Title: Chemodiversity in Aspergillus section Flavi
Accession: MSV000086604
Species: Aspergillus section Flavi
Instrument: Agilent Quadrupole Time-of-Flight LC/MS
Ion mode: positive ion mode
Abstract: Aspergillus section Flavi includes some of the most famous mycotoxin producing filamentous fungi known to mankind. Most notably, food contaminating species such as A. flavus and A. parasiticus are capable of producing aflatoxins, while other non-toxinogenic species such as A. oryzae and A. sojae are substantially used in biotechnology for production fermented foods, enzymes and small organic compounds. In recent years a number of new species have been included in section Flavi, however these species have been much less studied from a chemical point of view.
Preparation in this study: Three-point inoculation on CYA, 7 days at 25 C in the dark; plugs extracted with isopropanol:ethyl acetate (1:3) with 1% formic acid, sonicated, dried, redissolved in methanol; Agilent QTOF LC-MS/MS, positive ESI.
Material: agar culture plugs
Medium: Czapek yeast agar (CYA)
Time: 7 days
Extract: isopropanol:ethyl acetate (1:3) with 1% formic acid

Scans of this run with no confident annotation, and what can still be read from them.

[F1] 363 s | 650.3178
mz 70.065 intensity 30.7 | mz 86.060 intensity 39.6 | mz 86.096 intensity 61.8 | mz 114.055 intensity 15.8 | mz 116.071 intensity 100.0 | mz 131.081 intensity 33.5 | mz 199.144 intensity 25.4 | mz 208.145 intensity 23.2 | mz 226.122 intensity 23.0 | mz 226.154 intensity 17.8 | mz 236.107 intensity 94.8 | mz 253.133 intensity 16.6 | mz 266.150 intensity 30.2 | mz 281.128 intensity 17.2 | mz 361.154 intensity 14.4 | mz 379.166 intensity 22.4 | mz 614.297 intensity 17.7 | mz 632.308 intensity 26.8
Mass differences fit H2O to 632.308, 2 H2O to 614.297. By mass alone: 116.071 C5H10NO2+, 114.055 C5H8NO2+, 86.096 C5H12N+, 86.060 C4H8NO+, 70.065 C4H8N+. Possible markers: 86.096 (leucine or isoleucine immonium), 70.065 (proline immonium).

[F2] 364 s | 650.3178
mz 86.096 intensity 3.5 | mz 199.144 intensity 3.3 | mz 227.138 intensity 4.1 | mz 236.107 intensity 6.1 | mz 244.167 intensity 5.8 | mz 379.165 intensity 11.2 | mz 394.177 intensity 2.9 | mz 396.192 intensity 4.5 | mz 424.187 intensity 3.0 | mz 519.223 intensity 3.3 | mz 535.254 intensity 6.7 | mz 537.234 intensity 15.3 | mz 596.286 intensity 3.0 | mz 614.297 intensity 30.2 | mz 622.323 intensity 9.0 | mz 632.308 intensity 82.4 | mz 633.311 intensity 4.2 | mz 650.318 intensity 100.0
Mass differences fit H2O to 632.308, CO to 622.323, 2 H2O to 614.297.

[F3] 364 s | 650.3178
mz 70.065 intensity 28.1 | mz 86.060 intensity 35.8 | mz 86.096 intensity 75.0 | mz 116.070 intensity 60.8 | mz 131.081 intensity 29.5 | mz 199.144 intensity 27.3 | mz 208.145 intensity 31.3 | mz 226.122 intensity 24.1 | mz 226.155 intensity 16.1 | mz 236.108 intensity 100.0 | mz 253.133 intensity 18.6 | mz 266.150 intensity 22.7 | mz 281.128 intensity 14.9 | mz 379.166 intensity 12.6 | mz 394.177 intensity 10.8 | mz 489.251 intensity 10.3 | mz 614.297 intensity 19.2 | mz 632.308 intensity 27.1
Mass differences fit H2O to 632.308, 2 H2O to 614.297. By mass alone: 116.070 C5H10NO2+, 86.096 C5H12N+, 86.060 C4H8NO+, 70.065 C4H8N+. Possible markers: 86.096 (leucine or isoleucine immonium), 70.065 (proline immonium).

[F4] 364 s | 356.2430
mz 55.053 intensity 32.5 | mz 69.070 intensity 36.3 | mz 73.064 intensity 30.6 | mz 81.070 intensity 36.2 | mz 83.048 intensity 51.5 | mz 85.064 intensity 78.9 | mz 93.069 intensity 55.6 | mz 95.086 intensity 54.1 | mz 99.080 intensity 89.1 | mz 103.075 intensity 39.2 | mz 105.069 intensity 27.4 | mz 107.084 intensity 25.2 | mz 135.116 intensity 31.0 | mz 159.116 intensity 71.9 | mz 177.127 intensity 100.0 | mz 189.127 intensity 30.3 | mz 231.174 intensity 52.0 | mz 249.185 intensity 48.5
Likely formula C19H33NO5 ([M+H]+, ion C19H34NO5+). Estimated probability 0.76.
Peaks: 55.053 C4H7+; 69.070 C5H9+; 73.064 C4H9O+; 81.070 C6H9+; 83.048 C5H7O+; 85.064 C5H9O+; 93.069 C7H9+; 95.086 C7H11+; 99.080 C6H11O+; 103.075 C5H11O2+; 105.069 C8H9+; 135.116 C10H15+; 159.116 C12H15+; 177.127 C12H17O+; 189.127 C13H17O+; 231.174 C16H23O+; 249.185 C16H25O2+

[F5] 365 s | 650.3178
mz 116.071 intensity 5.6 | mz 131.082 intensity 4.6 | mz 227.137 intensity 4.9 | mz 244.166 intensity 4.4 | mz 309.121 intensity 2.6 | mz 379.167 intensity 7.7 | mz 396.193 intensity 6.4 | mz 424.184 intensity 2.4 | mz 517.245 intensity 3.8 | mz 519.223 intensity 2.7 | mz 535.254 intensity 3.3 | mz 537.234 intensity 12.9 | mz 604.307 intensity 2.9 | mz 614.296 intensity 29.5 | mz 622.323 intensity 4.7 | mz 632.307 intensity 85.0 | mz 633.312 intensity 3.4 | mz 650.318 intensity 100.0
Candidate ion formulas, none certain: C37H45N3NaO6+ 0.20. Mass differences fit H2O to 632.307, 2 H2O to 614.296. By mass alone: 116.071 C5H10NO2+.

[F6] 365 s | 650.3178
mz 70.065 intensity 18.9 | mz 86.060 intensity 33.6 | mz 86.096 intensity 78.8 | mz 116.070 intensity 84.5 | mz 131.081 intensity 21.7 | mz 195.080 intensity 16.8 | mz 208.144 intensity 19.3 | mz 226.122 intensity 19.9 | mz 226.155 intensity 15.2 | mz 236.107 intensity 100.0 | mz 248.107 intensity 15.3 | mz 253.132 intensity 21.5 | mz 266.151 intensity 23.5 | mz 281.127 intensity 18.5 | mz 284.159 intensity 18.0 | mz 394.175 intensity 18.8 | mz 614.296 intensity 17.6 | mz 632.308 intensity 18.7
Candidate ion formulas, none certain: C34H44N5O8+ 0.09. Mass differences fit H2O to 632.308, 2 H2O to 614.296. By mass alone: 131.081 C5H11N2O2+, 116.070 C5H10NO2+, 86.096 C5H12N+, 86.060 C4H8NO+, 70.065 C4H8N+. Possible markers: 86.096 (leucine or isoleucine immonium), 70.065 (proline immonium).

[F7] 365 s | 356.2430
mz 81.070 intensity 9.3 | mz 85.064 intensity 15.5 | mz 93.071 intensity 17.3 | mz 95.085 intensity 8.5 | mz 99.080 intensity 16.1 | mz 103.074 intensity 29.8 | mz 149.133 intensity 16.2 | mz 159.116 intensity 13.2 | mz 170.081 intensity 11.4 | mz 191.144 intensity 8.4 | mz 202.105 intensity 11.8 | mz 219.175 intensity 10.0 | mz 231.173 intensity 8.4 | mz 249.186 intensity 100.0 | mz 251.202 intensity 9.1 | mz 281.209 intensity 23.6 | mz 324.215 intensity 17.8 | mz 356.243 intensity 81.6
Ion formula probably C19H34NO5+. Estimated probability 0.79.
Peaks: 81.070 C6H9+; 85.064 C5H9O+; 95.085 C7H11+; 99.080 C6H11O+; 103.074 C5H11O2+; 159.116 C12H15+; 170.081 C8H12NO3+; 191.144 C13H19O+; 231.173 C16H23O+; 249.186 C16H25O2+; 281.209 C17H29O3+; 324.215 C18H30NO4+; 356.243 precursor

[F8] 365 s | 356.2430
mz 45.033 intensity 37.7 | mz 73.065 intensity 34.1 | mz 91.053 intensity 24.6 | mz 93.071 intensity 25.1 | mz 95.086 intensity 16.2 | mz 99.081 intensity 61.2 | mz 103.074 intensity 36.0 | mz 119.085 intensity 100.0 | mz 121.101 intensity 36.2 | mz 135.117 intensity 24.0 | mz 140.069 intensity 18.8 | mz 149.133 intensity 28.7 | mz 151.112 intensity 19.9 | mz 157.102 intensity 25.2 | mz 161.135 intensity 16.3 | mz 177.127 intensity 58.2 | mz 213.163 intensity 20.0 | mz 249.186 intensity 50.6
Ion formula probably C19H34NO5+. Estimated probability 0.81.
Peaks: 45.033 C2H5O+; 73.065 C4H9O+; 91.053 C7H7+; 95.086 C7H11+; 99.081 C6H11O+; 103.074 C5H11O2+; 119.085 C9H11+; 121.101 C9H13+; 149.133 C11H17+; 151.112 C10H15O+; 177.127 C12H17O+; 213.163 C16H21+; 249.186 C16H25O2+

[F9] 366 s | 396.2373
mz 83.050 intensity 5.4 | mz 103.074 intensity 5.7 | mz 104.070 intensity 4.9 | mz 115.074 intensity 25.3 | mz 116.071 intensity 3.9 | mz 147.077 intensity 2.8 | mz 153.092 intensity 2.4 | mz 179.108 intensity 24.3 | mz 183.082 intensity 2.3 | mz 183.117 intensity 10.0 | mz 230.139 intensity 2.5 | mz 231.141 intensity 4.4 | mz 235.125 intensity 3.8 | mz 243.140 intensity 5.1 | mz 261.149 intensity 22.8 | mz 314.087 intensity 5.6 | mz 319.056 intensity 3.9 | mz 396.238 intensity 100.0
By mass alone: 116.071 C5H10NO2+, 104.070 C4H10NO2+.

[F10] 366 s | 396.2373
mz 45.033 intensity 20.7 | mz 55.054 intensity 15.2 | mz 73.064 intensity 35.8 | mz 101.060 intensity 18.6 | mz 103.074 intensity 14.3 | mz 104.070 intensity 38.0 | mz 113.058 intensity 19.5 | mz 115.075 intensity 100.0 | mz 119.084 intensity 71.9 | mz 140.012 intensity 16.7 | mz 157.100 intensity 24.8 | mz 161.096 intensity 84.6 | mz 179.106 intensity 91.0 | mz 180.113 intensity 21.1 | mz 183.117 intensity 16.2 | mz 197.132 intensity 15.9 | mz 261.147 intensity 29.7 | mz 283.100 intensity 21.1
Ion formula probably C21H34NO6+. Estimated probability 0.54.
Peaks: 45.033 C2H5O+; 55.054 C4H7+; 73.064 C4H9O+; 101.060 C5H9O2+; 103.074 C5H11O2+; 115.075 C6H11O2+; 119.084 C9H11+; 157.100 C12H13+; 161.096 C11H13O+; 179.106 C11H15O2+; 180.113 C11H16O2+•; 183.117 C14H15+; 197.132 C15H17+; 261.147 C16H21O3+

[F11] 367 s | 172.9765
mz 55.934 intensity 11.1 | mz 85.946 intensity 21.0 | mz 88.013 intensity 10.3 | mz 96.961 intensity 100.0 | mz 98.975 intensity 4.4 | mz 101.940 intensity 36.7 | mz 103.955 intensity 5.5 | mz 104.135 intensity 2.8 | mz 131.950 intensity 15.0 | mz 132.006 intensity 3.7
Reads as inorganic or metal-containing ion. Estimated probability 0.80.

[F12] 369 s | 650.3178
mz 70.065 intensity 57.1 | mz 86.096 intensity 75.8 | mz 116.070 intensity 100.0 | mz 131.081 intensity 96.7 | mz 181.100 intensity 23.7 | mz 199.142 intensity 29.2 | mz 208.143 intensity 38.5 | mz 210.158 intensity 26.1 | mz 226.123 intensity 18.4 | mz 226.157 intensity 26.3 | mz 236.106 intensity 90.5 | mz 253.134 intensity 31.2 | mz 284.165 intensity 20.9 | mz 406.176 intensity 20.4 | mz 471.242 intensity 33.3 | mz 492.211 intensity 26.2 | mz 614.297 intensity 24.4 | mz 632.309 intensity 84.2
Candidate ion formulas, none certain: C34H44N5O8+ 0.11. Mass differences fit H2O to 632.309, 2 H2O to 614.297. By mass alone: 131.081 C5H11N2O2+, 116.070 C5H10NO2+, 86.096 C5H12N+, 70.065 C4H8N+. Possible markers: 86.096 (leucine or isoleucine immonium), 70.065 (proline immonium).

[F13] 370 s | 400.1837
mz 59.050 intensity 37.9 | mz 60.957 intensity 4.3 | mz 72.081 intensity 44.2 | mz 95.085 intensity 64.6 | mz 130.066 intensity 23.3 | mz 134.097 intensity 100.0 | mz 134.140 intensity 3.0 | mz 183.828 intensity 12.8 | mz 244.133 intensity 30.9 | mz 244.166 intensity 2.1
Ion formula probably C19H27N3NaO5+. This scan alone may not settle the call. Estimated probability 0.54.
Peaks: 59.050 C3H7O+; 72.081 C4H10N+; 95.085 C7H11+; 134.097 C9H12N+; 244.133 C15H18NO2+

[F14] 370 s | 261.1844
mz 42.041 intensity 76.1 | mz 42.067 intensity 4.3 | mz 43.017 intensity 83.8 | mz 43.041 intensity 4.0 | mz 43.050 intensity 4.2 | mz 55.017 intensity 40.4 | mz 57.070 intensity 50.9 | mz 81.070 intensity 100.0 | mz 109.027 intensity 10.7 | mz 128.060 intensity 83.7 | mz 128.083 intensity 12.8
Tentatively falcarindiol, C=CC(O)C#CC#CC(O)C=CCCCCCCC or a related isomer (C17H24O2, [M+H]+). Estimated probability 0.56.
Peaks: 43.017 C2H3O+; 55.017 C3H3O+; 57.070 C4H9+; 81.070 C6H9+
Structure candidates for C17H24O2 [M+H]+, most likely first: falcarindiol, C=CC(O)C#CC#CC(O)C=CCCCCCCC: 0.56; 7-[(3S)-3-octyloxiran-2-yl]hept-1-en-4,6-diyn-3-ol, C=CC(O)C#CC#CC1OC1CCCCCCCC: 0.03; something else: 0.41

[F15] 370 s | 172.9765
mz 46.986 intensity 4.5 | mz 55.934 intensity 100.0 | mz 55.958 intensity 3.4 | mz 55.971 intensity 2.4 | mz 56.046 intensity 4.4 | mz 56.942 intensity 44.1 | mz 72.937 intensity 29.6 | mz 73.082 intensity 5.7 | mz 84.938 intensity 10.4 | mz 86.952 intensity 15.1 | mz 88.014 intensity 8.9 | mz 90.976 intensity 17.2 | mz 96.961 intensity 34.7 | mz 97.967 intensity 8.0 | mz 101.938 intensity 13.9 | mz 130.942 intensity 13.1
Reads as inorganic or metal-containing ion. Estimated probability 0.80.

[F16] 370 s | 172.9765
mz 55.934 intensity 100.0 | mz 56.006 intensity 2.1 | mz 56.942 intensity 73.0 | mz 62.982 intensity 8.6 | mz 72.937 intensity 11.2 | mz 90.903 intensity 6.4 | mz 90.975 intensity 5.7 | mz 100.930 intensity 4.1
Reads as inorganic or metal-containing ion. Estimated probability 0.80.

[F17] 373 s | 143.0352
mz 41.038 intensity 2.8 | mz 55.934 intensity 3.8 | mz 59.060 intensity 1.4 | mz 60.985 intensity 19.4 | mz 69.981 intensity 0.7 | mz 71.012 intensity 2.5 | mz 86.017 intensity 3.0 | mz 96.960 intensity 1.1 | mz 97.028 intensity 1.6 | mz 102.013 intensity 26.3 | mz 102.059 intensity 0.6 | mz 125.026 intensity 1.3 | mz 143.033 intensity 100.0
By mass alone: 71.012 C3H3O2+, 41.038 C3H5+.

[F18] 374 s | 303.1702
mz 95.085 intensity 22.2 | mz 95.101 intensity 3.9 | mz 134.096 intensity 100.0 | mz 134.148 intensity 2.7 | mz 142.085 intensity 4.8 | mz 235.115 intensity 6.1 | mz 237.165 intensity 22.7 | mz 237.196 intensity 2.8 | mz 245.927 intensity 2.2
Ion formula probably C17H23N2O3+. Estimated probability 0.71.
Peaks: 95.085 C7H11+; 134.096 C9H12N+; 142.085 C7H12NO2+

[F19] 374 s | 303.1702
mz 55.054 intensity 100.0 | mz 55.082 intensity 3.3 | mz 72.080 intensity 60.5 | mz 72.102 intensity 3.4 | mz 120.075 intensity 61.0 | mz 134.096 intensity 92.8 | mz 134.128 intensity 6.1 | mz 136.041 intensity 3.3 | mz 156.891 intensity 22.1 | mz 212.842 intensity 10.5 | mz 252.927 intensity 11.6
Ion formula probably C17H23N2O3+. Estimated probability 0.58.
Peaks: 55.054 C4H7+; 72.080 C4H10N+; 134.096 C9H12N+

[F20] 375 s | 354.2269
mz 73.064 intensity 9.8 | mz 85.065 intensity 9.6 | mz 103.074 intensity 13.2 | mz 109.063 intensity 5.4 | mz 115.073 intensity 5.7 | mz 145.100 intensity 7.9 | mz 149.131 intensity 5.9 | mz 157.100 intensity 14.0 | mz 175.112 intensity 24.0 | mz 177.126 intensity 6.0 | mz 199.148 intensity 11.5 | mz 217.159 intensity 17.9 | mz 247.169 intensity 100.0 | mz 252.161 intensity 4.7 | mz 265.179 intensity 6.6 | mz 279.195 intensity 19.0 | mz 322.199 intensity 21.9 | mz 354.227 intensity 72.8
Ion formula probably C19H32NO5+. Estimated probability 0.80.
Peaks: 73.064 C4H9O+; 85.065 C5H9O+; 103.074 C5H11O2+; 145.100 C11H13+; 149.131 C11H17+; 157.100 C12H13+; 175.112 C12H15O+; 177.126 C12H17O+; 217.159 C15H21O+; 247.169 C16H23O2+; 265.179 C16H25O3+; 279.195 C17H27O3+; 322.199 C18H28NO4+; 354.227 precursor

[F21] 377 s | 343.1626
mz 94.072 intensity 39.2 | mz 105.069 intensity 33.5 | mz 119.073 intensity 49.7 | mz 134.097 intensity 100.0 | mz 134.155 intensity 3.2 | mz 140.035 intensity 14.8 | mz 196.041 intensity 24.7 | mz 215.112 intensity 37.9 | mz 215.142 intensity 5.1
Likely formula C17H24N2O4 ([M+Na]+, ion C17H24N2NaO4+). Another ion of the same compound would help confirm this. Estimated probability 0.79.
Peaks: 105.069 C8H9+; 119.073 C8H9N+•; 134.097 C9H12N+; 140.035 C6H6NO3+; 215.142 C15H19O+

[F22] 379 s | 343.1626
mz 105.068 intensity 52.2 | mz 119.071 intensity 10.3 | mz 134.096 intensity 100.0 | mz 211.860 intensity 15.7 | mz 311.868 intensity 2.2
Likely formula C17H24N2O4 ([M+Na]+, ion C17H24N2NaO4+). Another ion of the same compound would help confirm this. Estimated probability 0.79.
Peaks: 119.071 C5H11O3+; 134.096 C9H12N+

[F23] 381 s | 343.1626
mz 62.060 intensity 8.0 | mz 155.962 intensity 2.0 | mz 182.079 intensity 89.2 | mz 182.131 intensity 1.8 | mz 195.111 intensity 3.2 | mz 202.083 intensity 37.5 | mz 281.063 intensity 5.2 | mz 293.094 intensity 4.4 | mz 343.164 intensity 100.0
Ion formula probably C17H24N2NaO4+. Estimated probability 0.65.
Peaks: 62.060 C2H8NO+; 182.079 C7H13NNaO3+; 202.083 C10H13NNaO2+; 343.164 precursor

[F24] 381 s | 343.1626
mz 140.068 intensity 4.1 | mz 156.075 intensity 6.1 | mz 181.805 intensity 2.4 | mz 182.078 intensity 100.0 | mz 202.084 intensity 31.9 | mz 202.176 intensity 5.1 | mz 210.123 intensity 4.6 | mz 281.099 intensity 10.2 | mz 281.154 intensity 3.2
Likely formula C17H24N2O4 ([M+Na]+, ion C17H24N2NaO4+). Another ion of the same compound would help confirm this. Estimated probability 0.79.
Peaks: 140.068 C5H11NNaO2+; 182.078 C7H13NNaO3+; 202.084 C10H13NNaO2+

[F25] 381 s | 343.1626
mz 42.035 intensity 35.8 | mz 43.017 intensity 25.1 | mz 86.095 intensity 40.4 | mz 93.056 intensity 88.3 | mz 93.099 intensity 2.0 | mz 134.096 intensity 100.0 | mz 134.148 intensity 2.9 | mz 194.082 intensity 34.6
Likely formula C17H24N2O4 ([M+Na]+, ion C17H24N2NaO4+). Another ion of the same compound would help confirm this. Estimated probability 0.79.
Peaks: 43.017 C2H3O+; 86.095 C5H12N+; 134.096 C9H12N+
